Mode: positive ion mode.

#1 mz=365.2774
57.0699|6 [C4H9+] 62.9828|20 [C2NaO+] 71.0866|15 [C5H11+] 84.9958|13 85.1001|11 [C6H13+] 91.0139|15 95.0848|5 [C7H11+] 99.1171|11 [C7H15+]
109.1020|7 [C8H13+] 122.0569|9 [C5H9NNaO+] 123.0626|7 126.0523|25 [C4H9NNaO2+] 168.8992|7 183.1730|17 [C12H23O+ (C7H15N2NaO2 lost)] 186.9893|7 187.0116|5
201.0117|8 216.9023|6 231.0692|4 240.2324|100 [C15H30NO+ (C4H8NNaO2 lost)] 262.2119|9 [C15H29NNaO+ (C4H9NO2 lost)] 307.2747|32
[M+Na]+ of C19H38N2O3; probably Lauramidopropyl betaine, CCCCCCCCCCCC(=O)NCCC[N+](C)(C)CC(=O)[O-] or a near isomer. RT = 409 s.
Candidates for C19H38N2O3 [M+Na]+, with the chance of each: Lauramidopropyl betaine, CCCCCCCCCCCC(=O)NCCC[N+](C)(C)CC(=O)[O-] (78%) | not listed (22%)

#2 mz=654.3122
71.0491|30 [C4H7O+] 123.0799|35 [C8H11O+] 135.0787|19 161.0948|14 [C11H13O+] 175.0742|30 [C11H11O2+] 185.0571|26 203.0710|45 [C12H11O3+] 215.1062|17 [C14H15O2+]
225.0899|22 [C15H13O2+] 225.1270|23 [C16H17O+] 239.1065|15 [C16H15O2+] 245.0806|14 [C14H13O4+] 255.1393|17 [C17H19O2+] 257.1543|15 [C17H21O2+] 271.1666|22 [C18H23O2+] 273.1112|25 [C16H17O4+]
281.1535|98 [C19H21O2+] 299.1634|100 [C19H23O3+] 309.1454|28 327.1576|95 [C20H23O4+] 341.1739|27 [C21H25O4+] 457.2238|16
Tentatively C=C1C(OC(C)=O)C(OC(=O)C(C)C)C(=O)C(C)(C)C=CC(C)C(=O)C2(OC(C)=O)CC(C)(O)C(OC(C)=O)C2C1OC(C)=O or a related isomer (C32H44O13, [M+NH4]+). RT = 420 s.
Candidates for C32H44O13 [M+NH4]+, with the chance of each: C=C1C(OC(C)=O)C(OC(=O)C(C)C)C(=O)C(C)(C)C=CC(C)C(=O)C2(OC(C)=O)CC(C)(O)C(OC(C)=O)C2C1OC(C)=O (12%) | C=C1C(OC(=O)C(C)C)C(OC(C)=O)C(=O)C(C)(C)C=CC(C)C(=O)C2(OC(C)=O)CC(C)(O)C(OC(C)=O)C2C1OC(C)=O (6%) | not listed (82%)

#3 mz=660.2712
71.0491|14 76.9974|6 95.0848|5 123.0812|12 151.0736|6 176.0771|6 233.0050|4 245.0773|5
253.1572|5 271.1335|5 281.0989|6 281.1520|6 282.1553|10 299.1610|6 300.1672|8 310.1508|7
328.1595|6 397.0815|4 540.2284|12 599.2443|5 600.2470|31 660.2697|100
Ion C32H44NaO13+, likely [M+Na]+ of C32H44O13; structure open. The selected precursor is its M+1 isotope peak. RT = 424 s

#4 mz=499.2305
59.0489|18 [C3H7O+] 83.0856|35 [C6H11+] 91.0137|17 95.0850|18 [C7H11+] 97.0999|21 [C7H13+] 107.0480|58 149.0954|21 [C10H13O+] 173.0956|40 [C12H13O+]
191.1053|42 201.0885|68 [C11H14NaO2+] 201.1233|17 [C12H18NaO+] 211.1472|16 213.1285|26 [C15H17O+] 215.1416|16 251.1265|100 251.1786|26
259.1659|18 [C15H24NaO2+] 261.1094|35 [C13H18NaO4+] 287.1979|16 297.1841|44 315.1979|47 [C20H27O3+ (C6H9NaO5 lost)] 439.2057|20 [C24H32NaO6+ (C2H4O2 lost)]
Best ion formula, uncertain: C26H36NaO8+. This scan alone may not settle the call. RT = 442 s

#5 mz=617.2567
76.9986|21 [C3H2NaO+] 123.0830|12 128.9521|19 151.0438|12 173.0578|24 [C9H10NaO2+] 175.0756|15 [C11H11O2+] 185.1318|10 249.1221|11
269.1159|15 271.1297|9 [C15H20NaO3+] 281.0695|10 281.1001|23 281.1521|12 299.1626|10 327.1576|18 437.1924|26 [C24H30NaO6+ (C6H12O6 lost)]
438.1965|9 453.2210|11 [C25H34NaO6+ (C5H8O6 lost)] 497.2132|19 515.2257|13 557.2336|84 [C28H38NaO10+ (C2H4O2 lost)] 617.2559|100 [precursor]
Best ion formula, uncertain: C30H42NaO12+. RT = 447 s

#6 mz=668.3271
57.0700|100 [C4H9+] 59.0487|35 [C3H7O+] 143.0848|20 [C11H11+] 163.0748|16 [C10H11O2+] 195.1154|17 [C15H15+] 203.1055|19 [C13H15O2+] 218.0872|21 221.0967|14 [C16H13O+]
245.0794|21 [C14H13O4+] 271.0966|16 [C16H15O4+] 271.1689|39 [C18H23O2+] 281.1533|59 [C19H21O2+] 287.1223|20 287.1377|14 299.1638|88 [C19H23O3+] 327.1584|78 [C20H23O4+]
341.1685|19 345.1691|21 [C20H25O5+] 351.1485|15 387.1786|34 [C22H27O6+] 443.2063|17 [C25H31O7+] 584.8750|18
Best ion formula, uncertain: C33H50NO13+. RT = 452 s

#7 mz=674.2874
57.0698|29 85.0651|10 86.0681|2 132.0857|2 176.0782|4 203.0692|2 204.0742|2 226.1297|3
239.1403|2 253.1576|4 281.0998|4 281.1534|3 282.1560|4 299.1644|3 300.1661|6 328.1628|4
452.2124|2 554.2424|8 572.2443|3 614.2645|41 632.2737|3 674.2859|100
Ion C33H46NaO13+, likely [M+Na]+ of C33H46O13; structure open. The selected precursor is its M+1 isotope peak. RT = 455 s

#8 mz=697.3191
55.0553|3 [C4H7+] 60.0803|3 83.0497|43 [C5H7O+] 118.0922|3 128.9537|4 171.1185|2 187.1099|3 211.1065|3
267.1722|4 285.1807|3 [C17H26NaO2+] 373.2004|6 435.2086|3 537.2471|5 555.2537|3 577.2815|4 595.2849|4
637.2941|12 [C34H46NaO10+ (C2H4O2 lost)] 640.9446|3 651.9339|4 652.9305|3 655.3124|5 697.3181|100 [precursor]
Best ion formula, uncertain: C36H50NaO12+. RT = 489 s

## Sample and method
Source: Euphorbia amygdaloides ssp semiperfoliata
Preparation in this study: Plant extract and fractions analysed by supercritical fluid chromatography (CO2 with ethanol) on an Agilent 6540 QTOF.
Method: SFC-QTOF MS/MS, Agilent 6540, CO2 with ethanol
Data set: SFC-MS/MS of extract and fractions from Euphorbia amygdaloides ssp semiperfoliata (Euphorbiaceae, plant)
